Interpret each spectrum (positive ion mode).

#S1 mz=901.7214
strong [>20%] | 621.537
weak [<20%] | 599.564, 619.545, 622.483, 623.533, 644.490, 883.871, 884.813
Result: Tentative composition C57H98NaO6+. tR 26.9 min.
Assigned peaks: 619.545: C43H71O2+

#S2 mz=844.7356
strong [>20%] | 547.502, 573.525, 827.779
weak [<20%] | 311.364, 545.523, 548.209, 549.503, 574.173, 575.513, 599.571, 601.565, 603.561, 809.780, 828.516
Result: Ion formula C53H98NO6+; adduct and structure open. This scan alone may not settle the call. Some main peaks are unassigned, so the spectrum may be mixed. tR 26.7 min.

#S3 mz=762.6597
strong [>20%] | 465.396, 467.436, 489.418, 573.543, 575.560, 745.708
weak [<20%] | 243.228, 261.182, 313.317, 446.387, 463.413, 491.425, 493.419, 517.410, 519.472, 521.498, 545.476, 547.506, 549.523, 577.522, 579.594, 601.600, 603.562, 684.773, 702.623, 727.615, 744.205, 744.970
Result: Tentative composition C47H88NO6+. This scan alone may not settle the call. tR 25.7 min.

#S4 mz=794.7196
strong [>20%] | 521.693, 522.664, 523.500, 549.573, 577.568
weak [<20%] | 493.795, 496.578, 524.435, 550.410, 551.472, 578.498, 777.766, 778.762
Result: Tentative composition C49H96NO6+. This scan alone may not settle the call. tR 27.2 min.

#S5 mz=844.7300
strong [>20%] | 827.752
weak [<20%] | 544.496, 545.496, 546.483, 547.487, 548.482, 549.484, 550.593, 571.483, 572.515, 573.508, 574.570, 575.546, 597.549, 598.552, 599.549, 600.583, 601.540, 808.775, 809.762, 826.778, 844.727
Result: Tentative composition C53H96NO6+. What was isolated is the M+2 isotope of that ion. tR 26.4 min.

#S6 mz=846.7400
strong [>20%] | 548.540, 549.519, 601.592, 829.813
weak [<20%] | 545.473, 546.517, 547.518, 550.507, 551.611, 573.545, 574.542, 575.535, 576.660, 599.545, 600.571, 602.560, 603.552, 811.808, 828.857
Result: Tentative composition C53H98NO6+. What was isolated is the M+2 isotope of that ion. tR 26.8 min.

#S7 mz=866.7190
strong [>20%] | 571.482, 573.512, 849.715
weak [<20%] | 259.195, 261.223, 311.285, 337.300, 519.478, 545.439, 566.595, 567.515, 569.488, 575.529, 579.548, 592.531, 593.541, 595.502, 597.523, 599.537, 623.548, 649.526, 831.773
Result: Tentative composition C55H96NO6+. tR 26.1 min.

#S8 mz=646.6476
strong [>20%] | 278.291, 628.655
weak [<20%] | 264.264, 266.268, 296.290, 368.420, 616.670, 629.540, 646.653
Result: Likely inorganic or metal-containing ion. Estimated probability 0.80. tR 25.6 min.

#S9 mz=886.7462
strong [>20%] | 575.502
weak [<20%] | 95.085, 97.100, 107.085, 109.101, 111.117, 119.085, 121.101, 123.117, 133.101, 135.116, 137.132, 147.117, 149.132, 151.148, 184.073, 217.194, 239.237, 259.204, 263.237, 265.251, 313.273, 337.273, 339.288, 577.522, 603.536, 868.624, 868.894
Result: C55H100NO7+; most likely C55H96O7 as [M+NH4]+. No structure assigned. Estimated probability 0.89. tR 26.4 min.
Assigned peaks: 95.085: C7H11+; 109.101: C8H13+; 123.117: C9H15+; 184.073: C9H12O4+•; 239.237: C16H31O+; 263.237: C18H31O+; 313.273: C19H37O3+; 337.273: C21H37O3+; 575.502: C37H67O4+

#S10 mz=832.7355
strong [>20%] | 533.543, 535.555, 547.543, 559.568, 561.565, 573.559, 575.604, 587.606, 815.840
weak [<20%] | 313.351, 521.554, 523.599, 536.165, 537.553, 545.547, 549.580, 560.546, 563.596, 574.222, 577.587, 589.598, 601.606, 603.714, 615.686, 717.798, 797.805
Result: Ion formula C52H98NO6+; adduct and structure open. This scan alone may not settle the call. tR 27.1 min.

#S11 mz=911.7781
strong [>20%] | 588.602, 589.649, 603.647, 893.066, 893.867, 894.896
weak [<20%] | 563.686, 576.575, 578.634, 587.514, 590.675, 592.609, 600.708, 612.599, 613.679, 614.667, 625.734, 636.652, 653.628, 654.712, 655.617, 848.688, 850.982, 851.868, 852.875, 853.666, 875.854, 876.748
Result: Tentative composition C57H103N2O6+. This ion alone may not settle the call. tR 27.0 min.

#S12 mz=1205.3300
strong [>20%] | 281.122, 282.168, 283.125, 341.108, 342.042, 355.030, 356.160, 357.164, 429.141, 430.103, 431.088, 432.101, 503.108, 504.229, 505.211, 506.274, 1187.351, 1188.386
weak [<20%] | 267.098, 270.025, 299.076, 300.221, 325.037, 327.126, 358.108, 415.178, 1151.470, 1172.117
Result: Likely siloxane background ion. This scan alone may not settle the call. Estimated probability 0.93. tR 25.9 min.

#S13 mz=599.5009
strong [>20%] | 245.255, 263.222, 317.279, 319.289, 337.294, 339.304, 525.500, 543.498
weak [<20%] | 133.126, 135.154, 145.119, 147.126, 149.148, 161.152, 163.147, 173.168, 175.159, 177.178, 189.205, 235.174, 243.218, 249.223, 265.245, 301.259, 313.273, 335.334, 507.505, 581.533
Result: Tentative composition C39H67O4+. tR 26.9 min.

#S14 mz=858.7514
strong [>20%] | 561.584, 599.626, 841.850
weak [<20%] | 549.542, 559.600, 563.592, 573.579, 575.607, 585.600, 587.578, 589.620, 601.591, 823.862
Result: Tentative composition C54H100NO6+. tR 27.1 min.

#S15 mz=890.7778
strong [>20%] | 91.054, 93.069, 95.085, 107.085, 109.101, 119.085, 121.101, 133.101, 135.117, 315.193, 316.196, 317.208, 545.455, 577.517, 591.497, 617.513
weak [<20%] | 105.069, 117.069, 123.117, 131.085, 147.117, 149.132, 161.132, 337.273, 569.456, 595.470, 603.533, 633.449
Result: Ion formula C55H104NO7+; adduct and structure open. Class: Glycerolipids. Estimated probability 0.92. tR 26.0 min.
Assigned peaks: 91.054: C7H7+; 93.069: C7H9+; 95.085: C7H11+; 105.069: C8H9+; 107.085: C8H11+; 109.101: C8H13+; 117.069: C9H9+; 119.085: C9H11+; 121.101: C9H13+; 123.117: C9H15+; 131.085: C10H11+; 133.101: C10H13+; 135.117: C10H15+; 147.117: C11H15+; 149.132: C11H17+; 161.132: C12H17+; 337.273: C21H37O3+; 545.455: C35H61O4+; 577.517: C37H69O4+; 591.497: C37H67O5+; 603.533: C39H71O4+; 617.513: C39H69O5+

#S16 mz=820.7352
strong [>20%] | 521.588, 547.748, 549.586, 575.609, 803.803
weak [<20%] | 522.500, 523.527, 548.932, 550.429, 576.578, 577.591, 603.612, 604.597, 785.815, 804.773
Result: Ion formula C51H98NO6+; adduct and structure open. This scan alone may not settle the call. tR 27.2 min.

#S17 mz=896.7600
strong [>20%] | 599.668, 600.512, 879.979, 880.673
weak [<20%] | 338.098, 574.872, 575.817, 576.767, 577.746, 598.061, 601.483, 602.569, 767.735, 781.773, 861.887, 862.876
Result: Tentative composition C57H100NO6+. What was isolated is the M+2 isotope of that ion. tR 26.9 min.

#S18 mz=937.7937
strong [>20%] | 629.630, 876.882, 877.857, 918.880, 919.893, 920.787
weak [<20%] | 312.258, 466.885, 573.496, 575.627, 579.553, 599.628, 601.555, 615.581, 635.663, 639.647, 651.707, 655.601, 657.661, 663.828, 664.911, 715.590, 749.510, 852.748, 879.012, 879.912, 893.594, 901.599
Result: Tentative composition C59H105N2O6+. This ion alone may not settle the call. tR 26.9 min.

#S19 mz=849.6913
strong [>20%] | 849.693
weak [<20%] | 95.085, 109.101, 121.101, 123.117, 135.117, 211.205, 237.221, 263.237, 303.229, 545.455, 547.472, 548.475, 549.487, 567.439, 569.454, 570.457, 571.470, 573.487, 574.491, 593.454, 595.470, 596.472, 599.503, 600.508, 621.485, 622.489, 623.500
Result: Tentative composition C53H94NaO6+. tR 26.8 min.
Assigned peaks: 95.085: C7H11+; 109.101: C8H13+; 121.101: C9H13+; 123.117: C9H15+; 135.117: C10H15+; 211.205: C14H27O+; 237.221: C16H29O+; 263.237: C18H31O+; 303.229: C18H32NaO2+; 545.455: C35H61O4+; 547.472: C35H63O4+; 549.487: C35H65O4+; 567.439: C37H59O4+; 573.487: C37H65O4+; 593.454: C37H62NaO4+; 599.503: C39H67O4+; 621.485: C39H66NaO4+; 849.693: precursor

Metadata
Instrument: LTQ Velos ETD
Run type: pooled QC
Method: LC-MS/MS lipidomics, positive mode
Project: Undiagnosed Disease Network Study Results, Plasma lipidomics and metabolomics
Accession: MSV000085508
